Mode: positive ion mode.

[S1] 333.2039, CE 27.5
69.071 1 C5H9+
108.021 1 C6H4O2+•
119.086 1 C9H11+
131.085 1 C10H11+
145.101 1 C11H13+ (loss of C7H17NaO4)
239.045 1
269.108 1
315.196 1
333.204 100 precursor
Tentative composition C18H30NaO4+. Estimated probability 0.51.

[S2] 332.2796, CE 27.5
87.045 100 C4H7O2+
332.280 42 precursor
Tentative composition C18H38NO4+. Estimated probability 0.65.

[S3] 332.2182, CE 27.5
56.050 5 C3H6N+
72.082 39 C4H10N+
74.061 20 C3H8NO+
84.045 4 C4H6NO+
86.061 5 C4H8NO+
86.097 13 C5H12N+
87.045 6 C4H7O2+
98.061 11 C5H8NO+
101.072 25 C4H9N2O+
126.055 5 C6H8NO2+
128.107 19 C7H14NO+
129.102 9 C6H13N2O+
132.102 3
149.096 4 C10H13O+ (loss of C5H17N3O4)
170.118 3
173.129 100 C8H17N2O2+ (loss of C7H13NO3)
201.123 59 C9H17N2O3+ (loss of C6H13NO2)
252.159 7
288.180 9 C14H26NO5+ (loss of CH4N2)
314.197 13
Likely formula C15H29N3O5 ([M+H]+, ion C15H30N3O5+). Estimated probability 0.94.
Ranked candidates for C15H29N3O5 [M+H]+: Thr-Val-Leu, CC(C)CC(NC(=O)C(NC(=O)C(N)C(C)O)C(C)C)C(=O)O: 20% | Thr-Val-Ile, CCC(C)C(NC(=O)C(NC(=O)C(N)C(C)O)C(C)C)C(=O)O: 14% | none of these: 66%

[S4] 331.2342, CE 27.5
70.066 1
72.082 26 C4H10N+
84.056 26 C3H6N3+
84.081 1
138.103 2 C7H12N3+ (loss of C8H19NO4)
150.092 1
155.129 3 C7H15N4+ (loss of C8H16O4)
224.140 5
242.150 15 C11H20N3O3+ (loss of C4H11NO)
260.160 19 C11H22N3O4+ (loss of C4H9N)
313.223 3
331.234 100 precursor
Likely formula C15H30N4O4 ([M+H]+, ion C15H31N4O4+). Estimated probability 0.86.

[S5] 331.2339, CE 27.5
60.056 3
70.066 6 C4H8N+
72.082 56 C4H10N+
84.056 4 C3H6N3+
84.081 12 C5H10N+
102.067 4 C3H8N3O+
104.035 2 C3H6NO3+
116.071 15 C5H10NO2+
156.114 3 C7H14N3O+ (loss of C8H17NO3)
214.155 16 C10H20N3O2+ (loss of C5H11NO2)
250.131 3
254.175 6 C14H24NO3+ (loss of CH7N3O)
260.160 35 C11H22N3O4+ (loss of C4H9N)
268.201 5
272.186 4 C14H26NO4+ (loss of CH5N3)
295.183 3
314.207 4 C15H28N3O4+ (loss of NH3)
331.234 100 precursor
Likely formula C15H30N4O4 ([M+H]+, ion C15H31N4O4+). Estimated probability 0.73.

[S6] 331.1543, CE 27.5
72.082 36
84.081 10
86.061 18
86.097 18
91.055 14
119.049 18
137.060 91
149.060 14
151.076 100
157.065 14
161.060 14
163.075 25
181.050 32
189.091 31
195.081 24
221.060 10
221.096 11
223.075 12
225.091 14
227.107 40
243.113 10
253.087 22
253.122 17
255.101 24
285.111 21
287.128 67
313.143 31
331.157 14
Mass differences fit H2O to 313.143. Low-mass fragments fit 91.055 C7H7+, 86.061 C4H8NO+, 84.081 C5H10N+.

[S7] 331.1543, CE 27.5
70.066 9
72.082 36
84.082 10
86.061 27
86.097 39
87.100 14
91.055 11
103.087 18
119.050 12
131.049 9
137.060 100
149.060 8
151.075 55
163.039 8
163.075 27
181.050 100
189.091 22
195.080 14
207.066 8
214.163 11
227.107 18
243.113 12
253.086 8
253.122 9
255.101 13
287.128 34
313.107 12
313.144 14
Mass differences fit H2O to 313.144. Low-mass fragments fit 103.087 C4H11N2O+, 91.055 C7H7+, 86.097 C5H12N+, 86.061 C4H8NO+, 70.066 C4H8N+. Commonly read as 86.097 (leucine or isoleucine immonium), though other structures fit.

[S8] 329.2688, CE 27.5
57.034 63 C3H5O+
61.029 15 C2H5O2+
117.055 100 C5H9O3+
329.269 25 precursor
Likely formula C19H36O4 ([M+H]+, ion C19H37O4+). Estimated probability 0.85.

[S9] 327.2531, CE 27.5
55.055 18 C4H7+
57.071 19 C4H9+
67.055 59 C5H7+
69.071 32 C5H9+
79.055 13 C6H7+
81.071 100 C6H9+
83.086 26 C6H11+
91.055 18 C7H7+
93.070 37 C7H9+
95.086 96 C7H11+
97.065 17 C6H9O+
97.102 15 C7H13+
105.070 16 C8H9+
107.086 23 C8H11+
109.102 40 C8H13+
119.086 21 C9H11+
121.101 31 C9H13+
123.117 19 C9H15+
133.101 28 C10H13+ (loss of C9H22O4)
135.117 33 C10H15+ (loss of C9H20O4)
137.132 15 C10H17+ (loss of C9H18O4)
147.117 19 C11H15+ (loss of C8H20O4)
149.133 14 C11H17+ (loss of C8H18O4)
161.132 16 C12H17+ (loss of C7H18O4)
217.195 71 C16H25+ (loss of C3H10O4)
235.206 64 C16H27O+ (loss of C3H8O3)
309.242 38
327.253 24 precursor
Tentatively the lipid MG 16:2 (C19H34O4, [M+H]+). Estimated probability 0.68.

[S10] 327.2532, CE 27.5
55.055 20 C4H7+
57.034 16 C3H5O+
57.071 25 C4H9+
67.055 91 C5H7+
69.071 39 C5H9+
79.055 22 C6H7+
81.071 98 C6H9+
83.086 24 C6H11+
91.055 25 C7H7+
93.071 36 C7H9+
95.086 100 C7H11+
97.102 17 C7H13+
105.071 21 C8H9+
107.086 19 C8H11+
109.102 58 C8H13+
111.081 16 C7H11O+
119.086 33 C9H11+
121.101 32 C9H13+
123.117 28 C9H15+
133.101 38 C10H13+ (loss of C9H22O4)
135.117 35 C10H15+ (loss of C9H20O4)
137.133 18 C10H17+ (loss of C9H18O4)
147.117 22 C11H15+ (loss of C8H20O4)
161.133 19 C12H17+ (loss of C7H18O4)
217.195 91 C16H25+ (loss of C3H10O4)
235.206 83 C16H27O+ (loss of C3H8O3)
309.242 31 C19H33O3+ (loss of H2O)
327.256 30 precursor
Tentatively the lipid MG 16:2 (C19H34O4, [M+H]+). Estimated probability 0.68.

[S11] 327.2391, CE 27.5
70.066 23 C4H8N+
72.045 3 C3H6NO+
72.082 13 C4H10N+
84.081 5 C5H10N+
95.086 3 C7H11+
113.108 4 C6H13N2+
114.092 35 C6H12NO+
137.060 6 C8H9O2+ (loss of C8H22N4O)
137.096 3 C9H13O+ (loss of C7H18N4O2)
143.118 17 C7H15N2O+ (loss of C9H16N2O2)
156.113 8 C7H14N3O+ (loss of C9H17NO2)
163.039 3 C9H7O3+ (loss of C7H24N4)
168.113 4 C8H14N3O+ (loss of C8H17NO2)
173.140 10 C7H17N4O+ (loss of C9H14O2)
181.050 3
182.050 4
189.018 3
197.044 5
208.029 5
225.171 65 C11H21N4O+ (loss of C5H10O2)
227.150 45 C10H19N4O2+ (loss of C6H12O)
243.182 4 C11H23N4O2+ (loss of C5H8O)
249.091 5
277.086 8
283.096 5
309.111 3
309.229 16 C16H29N4O2+ (loss of H2O)
327.239 100 precursor
Likely formula C16H30N4O3 ([M+H]+, ion C16H31N4O3+). Estimated probability 0.84.

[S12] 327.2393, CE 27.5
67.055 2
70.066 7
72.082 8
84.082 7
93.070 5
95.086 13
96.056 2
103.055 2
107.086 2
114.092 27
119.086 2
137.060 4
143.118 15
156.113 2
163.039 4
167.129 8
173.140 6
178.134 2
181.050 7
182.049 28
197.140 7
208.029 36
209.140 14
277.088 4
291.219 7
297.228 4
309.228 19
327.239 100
Mass differences fit CH2O to 297.228, 2 H2O to 291.219. Low-mass fragments fit 173.140 C7H17N4O+, 167.129 C8H15N4+, 156.113 C7H14N3O+, 143.118 C7H15N2O+, 119.086 C9H11+, 114.092 C6H12NO+, 107.086 C8H11+, 103.055 C8H7+, 96.056 C4H6N3+, 95.086 C7H11+, 93.070 C7H9+, 70.066 C4H8N+. Commonly read as 70.066 (proline immonium), though other structures fit.

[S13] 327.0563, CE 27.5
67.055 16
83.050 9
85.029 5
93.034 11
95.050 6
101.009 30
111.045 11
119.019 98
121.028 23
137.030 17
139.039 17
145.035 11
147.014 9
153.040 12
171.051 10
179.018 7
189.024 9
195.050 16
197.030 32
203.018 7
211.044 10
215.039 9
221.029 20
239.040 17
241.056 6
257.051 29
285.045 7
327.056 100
Low-mass fragments fit 111.045 C6H7O2+, 95.050 C6H7O+, 93.034 C6H5O+, 85.029 C4H5O2+, 83.050 C5H7O+.

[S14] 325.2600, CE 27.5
67.055 3 C5H7+
69.071 10 C5H9+
79.055 5 C6H7+
81.071 8 C6H9+
82.066 5 C5H8N+
83.050 3 C5H7O+
84.081 3 C5H10N+
85.029 3 C4H5O2+
85.065 3 C5H9O+
93.071 13 C7H9+
95.086 7 C7H11+
97.065 57 C6H9O+
107.086 4 C8H11+
109.101 4 C8H13+
111.081 7 C7H11O+
114.092 8 C6H12NO+
121.102 15 C9H13+
123.117 3 C9H15+
138.128 28 C9H16N+ (loss of C8H17N3O2)
143.118 8 C7H15N2O+ (loss of C10H18N2O)
153.127 27 C10H17O+ (loss of C7H16N4O)
156.114 7 C7H14N3O+ (loss of C10H19NO)
173.140 14 C7H17N4O+ (loss of C10H16O)
175.076 3 C11H11O2+ (loss of C6H22N4)
237.171 3 C12H21N4O+ (loss of C5H12O)
293.234 65 C16H29N4O+ (loss of CH4O)
307.261 4
325.260 100 precursor
Likely formula C17H32N4O2 ([M+H]+, ion C17H33N4O2+). Estimated probability 0.83.

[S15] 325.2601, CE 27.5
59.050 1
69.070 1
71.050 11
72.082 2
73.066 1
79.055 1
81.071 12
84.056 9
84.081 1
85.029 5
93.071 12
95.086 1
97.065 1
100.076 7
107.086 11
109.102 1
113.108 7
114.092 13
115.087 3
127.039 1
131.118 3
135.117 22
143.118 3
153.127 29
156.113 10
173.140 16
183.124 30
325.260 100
Low-mass fragments fit 173.140 C7H17N4O+, 156.113 C7H14N3O+, 143.118 C7H15N2O+, 135.117 C10H15+, 131.118 C6H15N2O+, 115.087 C5H11N2O+, 114.092 C6H12NO+, 113.108 C6H13N2+, 107.086 C8H11+, 100.076 C5H10NO+, 93.071 C7H9+, 85.029 C4H5O2+, 81.071 C6H9+. Ranked ion formulas (unconfirmed): C17H33N4O2+ 0.31.

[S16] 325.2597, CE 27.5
72.045 1
72.082 3 C4H10N+
79.055 2 C6H7+
81.070 2
85.065 24 C5H9O+
91.055 2
93.070 15 C7H9+
95.086 5 C7H11+
107.086 10 C8H11+
113.108 21 C6H13N2+
114.092 43 C6H12NO+
115.087 8 C5H11N2O+
131.118 6 C6H15N2O+ (loss of C11H18N2O)
135.117 4 C10H15+ (loss of C7H18N4O2)
156.113 29 C7H14N3O+ (loss of C10H19NO)
173.140 35 C7H17N4O+ (loss of C10H16O)
307.248 5
325.260 100 precursor
Likely formula C17H32N4O2 ([M+H]+, ion C17H33N4O2+). Estimated probability 0.86.

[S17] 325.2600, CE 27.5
72.082 3 C4H10N+
81.071 2
85.029 3 C4H5O2+
85.066 6 C5H9O+
91.055 1
93.071 19 C7H9+
95.086 6 C7H11+
107.086 13 C8H11+
113.108 22 C6H13N2+
114.092 46 C6H12NO+
115.087 10 C5H11N2O+
131.118 7 C6H15N2O+ (loss of C11H18N2O)
135.117 2
156.113 28 C7H14N3O+ (loss of C10H19NO)
173.140 35 C7H17N4O+ (loss of C10H16O)
325.260 100 precursor
Likely formula C17H32N4O2 ([M+H]+, ion C17H33N4O2+). Estimated probability 0.86.

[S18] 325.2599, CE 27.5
69.071 12 C5H9+
72.045 3 C3H6NO+
72.081 4 C4H10N+
93.070 3 C7H9+
113.108 22 C6H13N2+
114.092 56 C6H12NO+
115.087 8 C5H11N2O+
131.118 9 C6H15N2O+ (loss of C11H18N2O)
156.113 30 C7H14N3O+ (loss of C10H19NO)
173.140 33 C7H17N4O+ (loss of C10H16O)
325.260 100 precursor
Likely formula C17H32N4O2 ([M+H]+, ion C17H33N4O2+). Estimated probability 0.86.

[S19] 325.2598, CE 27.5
59.050 2
69.071 5 C5H9+
79.055 5 C6H7+
82.066 5 C5H8N+
84.082 4 C5H10N+
93.070 10 C7H9+
97.065 58 C6H9O+
111.081 5 C7H11O+
113.108 2
114.092 10 C6H12NO+
115.087 2
121.101 13 C9H13+
138.128 28 C9H16N+ (loss of C8H17N3O2)
143.118 9 C7H15N2O+ (loss of C10H18N2O)
153.127 26 C10H17O+ (loss of C7H16N4O)
156.113 7 C7H14N3O+ (loss of C10H19NO)
173.140 14 C7H17N4O+ (loss of C10H16O)
237.170 3
293.233 63 C16H29N4O+ (loss of CH4O)
325.260 100 precursor
Likely formula C17H32N4O2 ([M+H]+, ion C17H33N4O2+). Estimated probability 0.83.

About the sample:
Species named by the depositors: Selaginella moellendorffii
Mass spectrometer: Q Exactive
Title: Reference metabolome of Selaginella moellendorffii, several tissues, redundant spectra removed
